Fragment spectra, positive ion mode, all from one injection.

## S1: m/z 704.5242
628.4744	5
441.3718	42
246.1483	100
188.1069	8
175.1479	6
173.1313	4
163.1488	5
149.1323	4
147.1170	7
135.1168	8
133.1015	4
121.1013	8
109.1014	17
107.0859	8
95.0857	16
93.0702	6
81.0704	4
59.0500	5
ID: Low-mass fragments fit 147.1170 C11H15+, 135.1168 C10H15+, 121.1013 C9H13+, 109.1014 C8H13+, 107.0859 C8H11+, 95.0857 C7H11+, 93.0702 C7H9+. Candidate ion formulas, none certain: C38H75NO8P+, score 0.61; C45H70NO5+, score 0.26. Top candidate: [M+H]+ of C38H74NO8P. Retention time: 7.6 min.

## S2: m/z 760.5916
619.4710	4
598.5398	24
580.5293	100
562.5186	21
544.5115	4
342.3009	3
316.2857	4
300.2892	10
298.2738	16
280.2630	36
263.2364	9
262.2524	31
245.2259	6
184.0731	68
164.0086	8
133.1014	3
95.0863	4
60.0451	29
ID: Neutral losses: C6H10O5 to 598.5398, C6H12O6 to 580.5293. Low-mass fragments fit 60.0451 C2H6NO+. Retention time: 7.9 min.

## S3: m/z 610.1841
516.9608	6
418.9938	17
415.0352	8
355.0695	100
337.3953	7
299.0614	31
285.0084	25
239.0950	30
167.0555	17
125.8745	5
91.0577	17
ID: Likely siloxane background ion. Estimated probability 0.95. Retention time: 7.5 min.

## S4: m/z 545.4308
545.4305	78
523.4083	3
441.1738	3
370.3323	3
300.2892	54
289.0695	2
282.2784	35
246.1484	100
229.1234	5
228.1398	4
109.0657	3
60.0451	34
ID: Fragments: 300.2892 C18H38NO2+, 246.1484 C15H20NO2+. Ion formula probably C33H57N2O4+. Estimated probability 0.61. Retention time: 7.5 min.

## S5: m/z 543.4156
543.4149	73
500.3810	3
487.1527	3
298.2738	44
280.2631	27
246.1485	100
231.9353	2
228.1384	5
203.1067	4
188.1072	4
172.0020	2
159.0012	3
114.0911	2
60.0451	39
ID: Ion formula probably C33H55N2O4+. Estimated probability 0.68. Retention time: 7.4 min.

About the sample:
Source: Mesembryanthemum cordifolium
MS platform: Orbitrap Fusion
Setting: botanical garden, adult live plants
Material: flower
Project: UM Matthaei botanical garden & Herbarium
Keywords: Plant peptides
